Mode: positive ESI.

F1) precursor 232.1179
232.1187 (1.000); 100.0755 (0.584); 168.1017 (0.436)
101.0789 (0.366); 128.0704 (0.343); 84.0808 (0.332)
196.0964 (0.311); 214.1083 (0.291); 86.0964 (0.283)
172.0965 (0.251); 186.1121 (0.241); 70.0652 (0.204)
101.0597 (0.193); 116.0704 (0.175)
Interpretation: C10H18NO5+; most likely C10H17NO5 as [M+H]+. No structure assigned. It comes off at 0.3 min.
Fragment ions: m/z 70.0652 C4H8N+; m/z 84.0808 C5H10N+; m/z 86.0964 C5H12N+; m/z 100.0755 C5H10NO+; m/z 101.0597 C5H9O2+; m/z 116.0704 C5H10NO2+; m/z 128.0704 C6H10NO2+; m/z 168.1017 C9H14NO2+ (loss of CH2O2 + H2O); m/z 172.0965 C8H14NO3+ (loss of C2H4O2); m/z 186.1121 C9H16NO3+ (loss of CH2O2); m/z 196.0964 C10H14NO3+ (loss of 2 H2O); m/z 232.1187 C10H18NO5+ (precursor)

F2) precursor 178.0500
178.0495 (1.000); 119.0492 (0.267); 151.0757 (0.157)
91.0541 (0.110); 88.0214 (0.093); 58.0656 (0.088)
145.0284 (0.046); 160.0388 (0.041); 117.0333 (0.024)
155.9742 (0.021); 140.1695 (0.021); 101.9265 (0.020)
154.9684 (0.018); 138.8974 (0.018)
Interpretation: Tentative composition C9H8NO3+. This scan alone may not settle the call. It comes off at 2.3 min.
Fragment ions: m/z 91.0541 C7H7+ (loss of C2HNO3); m/z 117.0333 C8H5O+ (loss of CH3NO2); m/z 119.0492 C8H7O+ (loss of CHNO2); m/z 160.0388 C9H6NO2+ (loss of H2O); m/z 178.0495 C9H8NO3+ (precursor)

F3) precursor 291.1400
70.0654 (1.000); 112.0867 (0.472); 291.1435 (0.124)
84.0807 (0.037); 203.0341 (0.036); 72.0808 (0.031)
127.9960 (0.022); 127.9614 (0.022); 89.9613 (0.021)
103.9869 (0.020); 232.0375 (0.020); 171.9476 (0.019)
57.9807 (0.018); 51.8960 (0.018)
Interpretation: By mass alone: 112.0867 C5H10N3+, 70.0654 C4H8N+. Commonly read as 70.0654 (proline immonium), though other structures fit. Formula: undetermined. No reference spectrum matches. It comes off at 2.4 min.

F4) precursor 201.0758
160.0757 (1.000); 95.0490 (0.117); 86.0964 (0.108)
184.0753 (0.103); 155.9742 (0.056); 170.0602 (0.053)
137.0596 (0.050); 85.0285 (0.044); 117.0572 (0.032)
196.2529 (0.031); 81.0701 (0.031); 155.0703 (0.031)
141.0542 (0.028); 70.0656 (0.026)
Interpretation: By mass alone: 95.0490 C6H7O+. Formula: undetermined. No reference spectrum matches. It comes off at 2.4 min.

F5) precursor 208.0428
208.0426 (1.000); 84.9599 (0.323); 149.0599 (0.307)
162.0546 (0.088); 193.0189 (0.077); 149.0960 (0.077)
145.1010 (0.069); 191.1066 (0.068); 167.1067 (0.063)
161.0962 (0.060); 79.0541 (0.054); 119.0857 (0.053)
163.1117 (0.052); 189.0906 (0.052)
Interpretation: Tentative composition C10H10NO2S+. This spectrum alone may not be enough to confirm it. It comes off at 2.7 min.

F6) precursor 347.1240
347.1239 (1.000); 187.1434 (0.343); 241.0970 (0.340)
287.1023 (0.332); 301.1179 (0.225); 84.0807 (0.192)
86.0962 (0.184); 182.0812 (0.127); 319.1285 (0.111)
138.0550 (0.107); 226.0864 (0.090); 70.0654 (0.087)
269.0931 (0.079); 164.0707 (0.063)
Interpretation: Mass differences fit CO to 319.1285, CH2O2 to 301.1179, C2H4O2 to 287.1023. Candidate ion formulas, none certain: C17H19N2O6+ (81% of fragment height). If right, neutral C17H18N2O6, [M+H]+. If C17H19N2O6+: fragments: 319.1285 C16H19N2O5+, 301.1179 C16H17N2O4+, 287.1023 C15H15N2O4+, 241.0970 C14H13N2O2+, 226.0864 C14H12NO2+, 182.0812 C9H12NO3+, 164.0707 C9H10NO2+, 138.0550 C7H8NO2+, 86.0962 C5H12N+, 84.0807 C5H10N+, 70.0654 C4H8N+. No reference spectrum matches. It comes off at 2.7 min.

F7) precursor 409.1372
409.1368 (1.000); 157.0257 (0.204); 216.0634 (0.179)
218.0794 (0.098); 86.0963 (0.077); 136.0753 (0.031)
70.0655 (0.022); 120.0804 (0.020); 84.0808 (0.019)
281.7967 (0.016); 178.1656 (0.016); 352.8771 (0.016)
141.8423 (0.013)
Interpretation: Tentative composition C20H22N2NaO6+. This ion alone may not settle the call. It comes off at 3.0 min.
Fragment ions: m/z 70.0655 C4H8N+; m/z 84.0808 C5H10N+; m/z 86.0963 C5H12N+; m/z 120.0804 C8H10N+; m/z 136.0753 C8H10NO+; m/z 157.0257 C8H6NaO2+; m/z 216.0634 C10H11NNaO3+; m/z 218.0794 C10H13NNaO3+; m/z 409.1368 C20H22N2NaO6+ (precursor)

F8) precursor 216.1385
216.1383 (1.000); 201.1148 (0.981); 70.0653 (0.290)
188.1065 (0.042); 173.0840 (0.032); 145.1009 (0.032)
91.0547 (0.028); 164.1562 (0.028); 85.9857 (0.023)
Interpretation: C14H18NO+; most likely C14H17NO as [M+H]+. No structure assigned. It comes off at 3.2 min.
Fragment ions: m/z 70.0653 C4H8N+; m/z 188.1065 C12H14NO+ (loss of C2H4); m/z 201.1148 C13H15NO+•; m/z 216.1383 C14H18NO+ (precursor)
Chance of each structure for C14H17NO [M+H]+: 6-methoxy-4a-methyl-1,2,3,4-tetrahydrocarbazole, COc1ccc2c(c1)C1(C)CCCCC1=N2 6%; 7-methoxy-9-methyl-1,2,3,4-tetrahydrocarbazole, COc1ccc2c3c(n(C)c2c1)CCCC3 5%; 8-methoxy-5-methyl-2,3,4,9-tetrahydro-1H-carbazole, COc1ccc(C)c2c3c([nH]c12)CCCC3 5%; COc1cc2c3c(c1)c(C)c(C)n3CCC2 4%; 8-methoxy-9-methyl-1,2,3,4-tetrahydrocarbazole, COc1cccc2c3c(n(C)c12)CCCC3 4%; something else 76%

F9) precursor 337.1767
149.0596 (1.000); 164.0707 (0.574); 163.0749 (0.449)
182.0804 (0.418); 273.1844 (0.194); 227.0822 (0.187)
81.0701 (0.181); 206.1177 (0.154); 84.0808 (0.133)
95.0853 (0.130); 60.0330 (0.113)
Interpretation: By mass alone: 95.0853 C7H11+, 84.0808 C5H10N+, 81.0701 C6H9+. Formula: undetermined. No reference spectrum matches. It comes off at 3.4 min.

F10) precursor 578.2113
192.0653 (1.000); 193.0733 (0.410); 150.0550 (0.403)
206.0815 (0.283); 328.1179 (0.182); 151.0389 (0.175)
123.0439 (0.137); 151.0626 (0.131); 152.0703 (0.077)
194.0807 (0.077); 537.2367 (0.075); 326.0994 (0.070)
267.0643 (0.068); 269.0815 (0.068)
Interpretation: [M+H]+ of C30H31N3O9; a weak lead is CC(=O)NCCc1ccc2c(c1)OC(c1ccc3c(c1)OC(NC(C)=O)C(c1ccc(O)c(O)c1)O3)C(NC(C)=O)O2 or something close to it. Likely class: Benzodioxanes. It comes off at 3.6 min.
Fragment ions: m/z 123.0439 C7H7O2+; m/z 150.0550 C8H8NO2+; m/z 151.0389 C8H7O3+; m/z 151.0626 C8H9NO2+•; m/z 152.0703 C8H10NO2+; m/z 192.0653 C10H10NO3+; m/z 193.0733 C10H11NO3+•; m/z 194.0807 C10H12NO3+; m/z 206.0815 C11H12NO3+; m/z 267.0643 C16H11O4+; m/z 269.0815 C16H13O4+; m/z 328.1179 C18H18NO5+
Chance of each structure for C30H31N3O9 [M+H]+: CC(=O)NCCc1ccc2c(c1)OC(NC(C)=O)C(c1ccc3c(c1)OC(NC(C)=O)C(c1ccc(O)c(O)c1)O3)O2 11%; CC(=O)NCCc1ccc2c(c1)OC(c1ccc3c(c1)OC(NC(C)=O)C(c1ccc(O)c(O)c1)O3)C(NC(C)=O)O2 11%; CC(=O)NCCc1ccc2c(c1)OC(c1ccc3c(c1)OC(c1ccc(O)c(O)c1)C(NC(C)=O)O3)C(NC(C)=O)O2 11%; CC(=O)NCCc1ccc2c(c1)OC(NC(C)=O)C(c1ccc3c(c1)OC(c1ccc(O)c(O)c1)C(NC(C)=O)O3)O2 10%; something else 57%

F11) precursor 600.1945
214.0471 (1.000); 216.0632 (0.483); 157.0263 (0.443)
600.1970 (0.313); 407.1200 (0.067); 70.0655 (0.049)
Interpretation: Tentative composition C30H31N3NaO9+. It comes off at 3.7 min.
Fragment ions: m/z 70.0655 C4H8N+; m/z 157.0263 C8H6NaO2+; m/z 214.0471 C10H9NNaO3+; m/z 216.0632 C10H11NNaO3+; m/z 407.1200 C20H20N2NaO6+; m/z 600.1970 C30H31N3NaO9+ (precursor)
Chance of each structure for C30H31N3O9 [M+Na]+: CC(=O)NCCc1ccc2c(c1)OC(c1ccc3c(c1)OC(c1ccc(O)c(O)c1)C(NC(C)=O)O3)C(NC(C)=O)O2 10%; CC(=O)NCCc1ccc2c(c1)OC(NC(C)=O)C(c1ccc3c(c1)OC(NC(C)=O)C(c1ccc(O)c(O)c1)O3)O2 7%; CC(=O)NCCc1ccc2c(c1)OC(NC(C)=O)C(c1ccc3c(c1)OC(c1ccc(O)c(O)c1)C(NC(C)=O)O3)O2 5%; CC(=O)NCCc1ccc2c(c1)OC(c1ccc3c(c1)OC(NC(C)=O)C(c1ccc(O)c(O)c1)O3)C(NC(C)=O)O2 4%; something else 74%

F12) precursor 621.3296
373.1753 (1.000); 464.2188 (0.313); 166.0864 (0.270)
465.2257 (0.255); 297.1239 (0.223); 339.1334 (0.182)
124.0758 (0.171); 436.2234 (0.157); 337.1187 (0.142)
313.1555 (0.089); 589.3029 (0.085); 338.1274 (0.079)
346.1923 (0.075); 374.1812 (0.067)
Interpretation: Tentative composition C34H45N4O7+. This scan alone may not settle the call. It comes off at 3.8 min.
Fragment ions: m/z 124.0758 C7H10NO+; m/z 166.0864 C9H12NO2+; m/z 297.1239 C17H17N2O3+; m/z 313.1555 C18H21N2O3+; m/z 337.1187 C19H17N2O4+; m/z 338.1274 C22H16N3O+; m/z 339.1334 C19H19N2O4+; m/z 373.1753 C20H25N2O5+; m/z 436.2234 C25H30N3O4+; m/z 464.2188 C26H30N3O5+; m/z 465.2257 C28H33O6+; m/z 589.3029 C33H41N4O6+ (loss of CH4O)

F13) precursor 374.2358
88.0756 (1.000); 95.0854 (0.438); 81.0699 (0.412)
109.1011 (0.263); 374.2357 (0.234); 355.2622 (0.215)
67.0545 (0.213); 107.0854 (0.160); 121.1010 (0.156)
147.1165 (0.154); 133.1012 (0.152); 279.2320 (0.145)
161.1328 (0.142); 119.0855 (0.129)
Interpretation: Candidate ion formulas, none certain: C19H36NO4S+ (87% of fragment height). If right, neutral C19H35NO4S, [M+H]+. If C19H36NO4S+: main product ions: 279.2320 C18H31O2+, 161.1328 C12H17+, 147.1165 C11H15+, 133.1012 C10H13+, 121.1010 C9H13+, 119.0855 C9H11+, 109.1011 C8H13+, 107.0854 C8H11+, 95.0854 C7H11+, 88.0756 C4H10NO+, 81.0699 C6H9+, 67.0545 C5H7+. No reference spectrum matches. It comes off at 4.0 min.

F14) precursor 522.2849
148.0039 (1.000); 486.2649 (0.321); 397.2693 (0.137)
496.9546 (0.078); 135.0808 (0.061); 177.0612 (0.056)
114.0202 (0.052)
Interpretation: C26H45NNaO6S+; most likely C26H45NO6S as [M+Na]+. No structure assigned. Likely class: Steroids and steroid derivatives. It comes off at 4.7 min.
Fragment ions: m/z 135.0808 C9H11O+; m/z 148.0039 C2H7NNaO3S+
Chance of each structure for C26H45NO6S [M+Na]+: Taurodeoxycholic acid, CC(CCC(=O)NCCS(=O)(=O)O)C1CCC2C3CCC4CC(O)CCC4(C)C3CC(O)C12C 30%; CC(CCC(=O)NCCS(=O)(=O)O)C1CCC2C1C(C)CC1C2C(O)CC2CC(O)CCC21C 6%; something else 64%

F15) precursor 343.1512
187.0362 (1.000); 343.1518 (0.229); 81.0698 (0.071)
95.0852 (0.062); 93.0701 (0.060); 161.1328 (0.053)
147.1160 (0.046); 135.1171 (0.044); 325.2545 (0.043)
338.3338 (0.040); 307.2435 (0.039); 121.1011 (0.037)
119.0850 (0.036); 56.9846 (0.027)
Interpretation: C18H24NaO5+; most likely C18H24O5 as [M+Na]+. No structure assigned. It comes off at 4.9 min.
Fragment ions: m/z 81.0698 C6H9+; m/z 93.0701 C7H9+; m/z 95.0852 C7H11+; m/z 135.1171 C10H15+; m/z 147.1160 C11H15+; m/z 161.1328 C12H17+; m/z 187.0362 C9H8NaO3+; m/z 343.1518 C18H24NaO5+ (precursor)

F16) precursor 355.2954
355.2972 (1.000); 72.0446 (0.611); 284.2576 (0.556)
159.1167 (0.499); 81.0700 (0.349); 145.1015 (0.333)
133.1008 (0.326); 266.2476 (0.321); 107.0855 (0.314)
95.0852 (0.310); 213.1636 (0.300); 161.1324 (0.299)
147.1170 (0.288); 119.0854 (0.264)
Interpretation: Candidate ion formulas, none certain: C20H39N2O3+ (91% of fragment height). If right, neutral C20H38N2O3, [M+H]+. If C20H39N2O3+: fragment formulas: 284.2576 C17H34NO2+, 266.2476 C17H32NO+, 161.1324 C12H17+, 159.1167 C12H15+, 147.1170 C11H15+, 145.1015 C11H13+, 133.1008 C10H13+, 119.0854 C9H11+, 107.0855 C8H11+, 95.0852 C7H11+, 81.0700 C6H9+, 72.0446 C3H6NO+. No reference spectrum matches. It comes off at 5.0 min.

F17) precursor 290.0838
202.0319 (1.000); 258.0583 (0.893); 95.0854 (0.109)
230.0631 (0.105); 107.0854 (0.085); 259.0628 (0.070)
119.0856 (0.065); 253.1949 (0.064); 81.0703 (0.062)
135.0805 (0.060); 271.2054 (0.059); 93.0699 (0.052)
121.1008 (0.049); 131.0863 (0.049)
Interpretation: C15H16NO3S+; most likely C15H15NO3S as [M+H]+. No structure assigned. It comes off at 5.7 min.
Fragment ions: m/z 81.0703 C6H9+; m/z 93.0699 C7H9+; m/z 95.0854 C7H11+; m/z 107.0854 C8H11+; m/z 119.0856 C9H11+; m/z 121.1008 C9H13+; m/z 131.0863 C10H11+; m/z 135.0805 C9H11O+; m/z 202.0319 C11H8NOS+ (loss of C4H8O2); m/z 230.0631 C13H12NOS+ (loss of C2H4O2); m/z 258.0583 C14H12NO2S+ (loss of CH4O)

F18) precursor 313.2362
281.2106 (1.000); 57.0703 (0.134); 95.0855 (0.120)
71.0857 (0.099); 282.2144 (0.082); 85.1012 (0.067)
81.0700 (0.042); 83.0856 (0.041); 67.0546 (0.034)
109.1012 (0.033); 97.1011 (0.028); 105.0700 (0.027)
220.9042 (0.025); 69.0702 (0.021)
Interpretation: Mass differences fit CH4O to 281.2106. Candidate ion formulas, none certain: C18H33O4+ (88% of fragment height). If right, neutral C18H32O4, [M+H]+. If C18H33O4+: fragments: 281.2106 C17H29O3+, 95.0855 C7H11+, 85.1012 C6H13+, 83.0856 C6H11+, 81.0700 C6H9+, 71.0857 C5H11+, 57.0703 C4H9+. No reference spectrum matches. It comes off at 6.4 min.

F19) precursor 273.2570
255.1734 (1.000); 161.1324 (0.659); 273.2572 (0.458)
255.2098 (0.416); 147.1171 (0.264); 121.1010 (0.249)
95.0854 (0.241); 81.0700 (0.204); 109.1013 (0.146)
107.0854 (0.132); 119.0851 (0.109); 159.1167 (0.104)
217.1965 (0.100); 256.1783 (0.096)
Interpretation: Ion formula C20H33+; adduct and structure open. It comes off at 6.7 min.
Fragment ions: m/z 81.0700 C6H9+; m/z 95.0854 C7H11+; m/z 107.0854 C8H11+; m/z 109.1013 C8H13+; m/z 119.0851 C9H11+; m/z 121.1010 C9H13+; m/z 147.1171 C11H15+; m/z 159.1167 C12H15+; m/z 161.1324 C12H17+; m/z 273.2572 C20H33+ (precursor)

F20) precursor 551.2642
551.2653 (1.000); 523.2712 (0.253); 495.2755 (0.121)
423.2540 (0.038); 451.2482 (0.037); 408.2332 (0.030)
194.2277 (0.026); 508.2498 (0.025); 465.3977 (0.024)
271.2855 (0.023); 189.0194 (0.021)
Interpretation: Candidate ion formulas, none certain: C33H35N4O4+ (79% of fragment height). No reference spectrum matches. It comes off at 7.3 min.

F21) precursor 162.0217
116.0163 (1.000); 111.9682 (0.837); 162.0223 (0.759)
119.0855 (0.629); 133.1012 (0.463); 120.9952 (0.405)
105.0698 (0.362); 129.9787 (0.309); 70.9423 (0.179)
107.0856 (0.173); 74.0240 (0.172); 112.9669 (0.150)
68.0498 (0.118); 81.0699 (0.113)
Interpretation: Ion formula C5H8NO3S+; adduct and structure open. It comes off at 7.9 min.

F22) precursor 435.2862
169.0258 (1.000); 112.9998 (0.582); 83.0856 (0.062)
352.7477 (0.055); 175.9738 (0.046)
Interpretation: C22H44O6P+; most likely C22H43O6P as [M+H]+. No structure assigned. This scan alone may not settle the call. It comes off at 8.2 min.
Fragment ions: m/z 83.0856 C6H11+; m/z 112.9998 CH6O4P+; m/z 169.0258 C4H10O5P+
Chance of each structure for C22H43O6P [M+H]+: CCCCCCCCC=CCCCCCCC=COCC(O)COP(=O)(O)OC (in silico) 12%; something else 88%

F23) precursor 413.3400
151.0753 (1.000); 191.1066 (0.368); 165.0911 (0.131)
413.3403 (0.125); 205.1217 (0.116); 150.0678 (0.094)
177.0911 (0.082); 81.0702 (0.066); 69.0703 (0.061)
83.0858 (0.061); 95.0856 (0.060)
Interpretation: [M+H]+ of C28H44O2; a weak lead is CC(C)=CCCC(C)CCCC(C)=CCCC1(C)CCc2cc(O)c(C)c(C)c2O1 or something close to it. Likely class: Prenol lipids. It comes off at 8.5 min.
Fragment ions: m/z 69.0703 C5H9+; m/z 81.0702 C6H9+; m/z 83.0858 C6H11+; m/z 95.0856 C7H11+; m/z 151.0753 C9H11O2+; m/z 165.0911 C10H13O2+; m/z 177.0911 C11H13O2+; m/z 191.1066 C12H15O2+; m/z 205.1217 C13H17O2+; m/z 413.3403 C28H45O2+ (precursor)
Chance of each structure for C28H44O2 [M+H]+: CC(C)=CCCC(C)CCCC(C)=CCCC1(C)CCc2cc(O)c(C)c(C)c2O1 20%; CC(=CCCC1(C)CCc2c(C)c(O)cc(C)c2O1)CCC=C(C)CCCC(C)C 20%; C=CC(C(C)CCC=C(C)CCCC(C)C)C1(C)CCc2c(C)c(O)cc(C)c2O1 3%; something else 57%

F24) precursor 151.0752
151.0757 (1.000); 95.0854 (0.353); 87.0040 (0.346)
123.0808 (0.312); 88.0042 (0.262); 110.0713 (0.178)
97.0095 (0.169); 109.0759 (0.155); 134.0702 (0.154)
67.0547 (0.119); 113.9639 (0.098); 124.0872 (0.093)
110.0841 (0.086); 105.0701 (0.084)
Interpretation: Ion formula C9H11O2+; adduct and structure open. It comes off at 8.5 min.

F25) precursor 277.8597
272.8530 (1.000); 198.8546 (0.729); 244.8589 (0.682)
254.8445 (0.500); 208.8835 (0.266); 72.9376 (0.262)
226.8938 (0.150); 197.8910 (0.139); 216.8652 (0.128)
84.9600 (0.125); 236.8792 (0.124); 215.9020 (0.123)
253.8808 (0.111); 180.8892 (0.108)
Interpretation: Reads as inorganic or metal-containing ion. It comes off at 12.0 min.

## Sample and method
Organism: Mus musculus
Mass spectrometer: Q Exactive
This injection: extract: methanol-water (1:1); time: pre sleep deprivation; material: stool; sleep: ad libitum; strain: C57BL/6N; treatment: MV; latitude and longitude as deposited: 42.06 N, 87.67 W; method: C18 reverse phase, positive mode, Q Exactive
Title: ONR Primary - Stool
Tags: sleep, GNPS, ONR, Stool, Metabolomics
